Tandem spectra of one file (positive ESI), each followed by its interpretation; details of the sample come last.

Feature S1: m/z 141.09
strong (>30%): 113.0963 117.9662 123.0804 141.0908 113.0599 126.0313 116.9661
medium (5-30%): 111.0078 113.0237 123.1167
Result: Fragments with one fitting formula: 123.0804 C8H11O+, 113.0963 C7H13O+, 113.0599 C6H9O2+. RT = 0.7 min

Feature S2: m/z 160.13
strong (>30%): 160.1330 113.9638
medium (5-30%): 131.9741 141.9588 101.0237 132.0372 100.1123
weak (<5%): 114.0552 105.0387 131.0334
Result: Unknown. RT = 0.7 min

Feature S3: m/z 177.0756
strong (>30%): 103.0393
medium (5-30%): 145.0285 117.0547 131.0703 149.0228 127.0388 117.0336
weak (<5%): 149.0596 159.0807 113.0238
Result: Fragments with one fitting formula: 131.0703 C6H11O3+, 117.0547 C5H9O3+, 103.0393 C4H7O3+. RT = 0.8 min

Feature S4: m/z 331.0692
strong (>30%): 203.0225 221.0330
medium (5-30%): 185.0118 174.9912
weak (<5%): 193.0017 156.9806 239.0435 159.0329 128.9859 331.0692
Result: Unknown. RT = 0.7 min

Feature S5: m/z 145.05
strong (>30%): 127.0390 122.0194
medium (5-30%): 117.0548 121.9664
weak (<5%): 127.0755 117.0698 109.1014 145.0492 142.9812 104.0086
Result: Fragments with one fitting formula: 127.0390 C6H7O3+, 117.0548 C5H9O3+. RT = 0.7 min

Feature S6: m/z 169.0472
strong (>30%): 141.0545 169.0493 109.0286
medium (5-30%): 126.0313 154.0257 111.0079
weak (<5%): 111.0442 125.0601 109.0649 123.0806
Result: Fragments with one fitting formula: 111.0079 C5H3O3+. RT = 0.8 min

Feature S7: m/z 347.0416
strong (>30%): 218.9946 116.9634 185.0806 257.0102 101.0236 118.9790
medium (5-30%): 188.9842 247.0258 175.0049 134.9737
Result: Fragments with one fitting formula: 101.0236 C4H5O3+. RT = 0.8 min

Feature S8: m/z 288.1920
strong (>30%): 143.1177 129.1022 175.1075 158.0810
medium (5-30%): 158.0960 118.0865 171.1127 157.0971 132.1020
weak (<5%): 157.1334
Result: Fragments with one fitting formula: 132.1020 C6H14NO2+, 129.1022 C6H13N2O+, 118.0865 C5H12NO2+. RT = 0.9 min

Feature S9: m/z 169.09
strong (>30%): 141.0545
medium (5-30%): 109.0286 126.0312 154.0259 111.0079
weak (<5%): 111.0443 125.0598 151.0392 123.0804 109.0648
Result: Unassigned. RT = 0.9 min

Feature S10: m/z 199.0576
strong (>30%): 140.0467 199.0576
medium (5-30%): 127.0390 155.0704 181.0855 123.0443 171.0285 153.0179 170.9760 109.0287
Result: Fragments with one fitting formula: 127.0390 C6H7O3+. RT = 0.8 min

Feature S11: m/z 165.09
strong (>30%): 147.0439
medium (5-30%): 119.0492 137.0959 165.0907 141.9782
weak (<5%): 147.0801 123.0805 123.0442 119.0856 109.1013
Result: Unassigned. RT = 0.8 min

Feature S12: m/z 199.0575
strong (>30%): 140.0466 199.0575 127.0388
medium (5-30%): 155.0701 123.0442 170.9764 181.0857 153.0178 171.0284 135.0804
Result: Not annotated. RT = 0.7 min

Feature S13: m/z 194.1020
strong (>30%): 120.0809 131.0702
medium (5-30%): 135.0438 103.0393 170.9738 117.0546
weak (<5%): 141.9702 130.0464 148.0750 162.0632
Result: Fragments with one fitting formula: 117.0546 C5H9O3+, 103.0393 C4H7O3+. RT = 0.7 min

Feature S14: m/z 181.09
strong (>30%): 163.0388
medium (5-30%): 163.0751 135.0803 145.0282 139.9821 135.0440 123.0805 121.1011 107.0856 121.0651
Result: Fragments with one fitting formula: 121.1011 C9H13+. RT = 0.9 min

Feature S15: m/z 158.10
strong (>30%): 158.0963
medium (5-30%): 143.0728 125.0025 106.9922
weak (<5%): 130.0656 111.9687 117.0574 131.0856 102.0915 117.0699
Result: Not annotated. RT = 0.9 min

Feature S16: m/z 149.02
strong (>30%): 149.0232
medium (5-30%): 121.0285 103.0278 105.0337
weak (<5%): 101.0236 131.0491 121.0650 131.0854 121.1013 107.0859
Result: Reads as inorganic or metal-containing ion. A better scan would help confirm this. (p = 0.78). RT = 0.8 min

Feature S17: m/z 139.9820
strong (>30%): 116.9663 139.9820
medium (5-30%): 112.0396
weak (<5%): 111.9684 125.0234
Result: Reads as inorganic or metal-containing ion. (p = 0.65). RT = 0.9 min

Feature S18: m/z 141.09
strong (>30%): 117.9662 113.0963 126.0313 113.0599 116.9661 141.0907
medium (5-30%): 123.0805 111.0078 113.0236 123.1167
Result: Fragments with one fitting formula: 123.0805 C8H11O+, 113.0963 C7H13O+, 113.0599 C6H9O2+. RT = 0.9 min

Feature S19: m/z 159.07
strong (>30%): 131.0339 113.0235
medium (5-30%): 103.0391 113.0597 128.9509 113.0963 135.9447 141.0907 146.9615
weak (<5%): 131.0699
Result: Fragments with one fitting formula: 113.0963 C7H13O+. RT = 0.8 min

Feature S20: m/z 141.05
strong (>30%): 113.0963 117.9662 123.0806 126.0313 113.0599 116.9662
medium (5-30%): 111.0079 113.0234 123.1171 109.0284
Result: No confident match or formula. RT = 0.8 min

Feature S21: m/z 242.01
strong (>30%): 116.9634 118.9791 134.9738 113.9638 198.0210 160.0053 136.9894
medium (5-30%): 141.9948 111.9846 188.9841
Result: Reads as inorganic or metal-containing ion. (p = 0.80). RT = 0.8 min

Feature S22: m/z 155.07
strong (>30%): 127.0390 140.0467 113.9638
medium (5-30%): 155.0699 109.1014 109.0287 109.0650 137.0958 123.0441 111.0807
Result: Fragments with one fitting formula: 127.0390 C6H7O3+, 123.0441 C7H7O2+, 111.0807 C7H11O+, 109.0650 C7H9O+, 109.0287 C6H5O2+. RT = 0.9 min

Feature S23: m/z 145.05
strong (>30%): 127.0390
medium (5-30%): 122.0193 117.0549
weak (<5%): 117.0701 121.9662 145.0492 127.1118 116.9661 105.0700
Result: Fragments with one fitting formula: 127.0390 C6H7O3+, 117.0549 C5H9O3+. RT = 0.8 min

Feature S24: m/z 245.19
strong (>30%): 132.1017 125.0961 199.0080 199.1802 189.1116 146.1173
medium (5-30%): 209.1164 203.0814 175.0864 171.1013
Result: Unassigned. RT = 0.9 min

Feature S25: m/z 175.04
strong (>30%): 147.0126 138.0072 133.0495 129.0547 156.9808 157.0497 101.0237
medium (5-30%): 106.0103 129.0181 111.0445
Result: Fragments with one fitting formula: 111.0445 C6H7O2+. RT = 0.9 min

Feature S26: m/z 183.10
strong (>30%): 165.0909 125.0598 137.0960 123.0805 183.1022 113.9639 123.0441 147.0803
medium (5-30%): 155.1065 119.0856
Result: Fragments with one fitting formula: 125.0598 C7H9O2+, 123.0805 C8H11O+, 123.0441 C7H7O2+, 119.0856 C9H11+. RT = 0.9 min

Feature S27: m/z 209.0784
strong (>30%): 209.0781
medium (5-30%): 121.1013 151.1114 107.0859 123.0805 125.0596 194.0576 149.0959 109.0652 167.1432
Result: Fragments with one fitting formula: 123.0805 C8H11O+, 109.0652 C7H9O+, 107.0859 C8H11+. RT = 0.9 min

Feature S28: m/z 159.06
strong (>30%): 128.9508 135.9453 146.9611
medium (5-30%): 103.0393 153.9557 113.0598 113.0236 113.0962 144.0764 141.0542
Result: No confident match or formula. RT = 0.9 min

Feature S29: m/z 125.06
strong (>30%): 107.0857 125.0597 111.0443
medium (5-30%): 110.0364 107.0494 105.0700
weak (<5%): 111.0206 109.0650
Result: Fragments with one fitting formula: 111.0443 C6H7O2+, 107.0494 C7H7O+. RT = 0.9 min

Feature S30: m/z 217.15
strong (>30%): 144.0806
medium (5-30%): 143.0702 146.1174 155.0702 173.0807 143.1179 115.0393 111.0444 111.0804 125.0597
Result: Not annotated. RT = 0.9 min

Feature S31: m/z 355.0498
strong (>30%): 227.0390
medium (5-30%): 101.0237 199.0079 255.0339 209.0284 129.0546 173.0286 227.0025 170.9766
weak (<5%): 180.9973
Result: Fragments with one fitting formula: 129.0546 C6H9O3+, 101.0237 C4H5O3+. RT = 0.8 min

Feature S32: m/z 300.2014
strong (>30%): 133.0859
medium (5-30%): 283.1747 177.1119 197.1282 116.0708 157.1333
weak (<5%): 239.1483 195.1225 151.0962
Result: Fragments with one fitting formula: 116.0708 C5H10NO2+. RT = 0.9 min

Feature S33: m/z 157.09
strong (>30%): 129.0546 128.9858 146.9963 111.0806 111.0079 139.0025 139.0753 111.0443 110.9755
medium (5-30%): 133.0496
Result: No confident match or formula. RT = 0.7 min

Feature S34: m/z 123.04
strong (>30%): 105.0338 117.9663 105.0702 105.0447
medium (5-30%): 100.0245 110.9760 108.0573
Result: Not annotated. RT = 0.9 min

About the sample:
Organisms in the study include: Homo sapiens, Felis catus
Mass spectrometer: qExactive
Preparation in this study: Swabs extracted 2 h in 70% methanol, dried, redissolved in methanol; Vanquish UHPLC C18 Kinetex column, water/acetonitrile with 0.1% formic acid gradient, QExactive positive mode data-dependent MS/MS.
Extract: 70% methanol swab extract
Method: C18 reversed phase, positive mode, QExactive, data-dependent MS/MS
Project: Fermentation Festival Samples GNPS
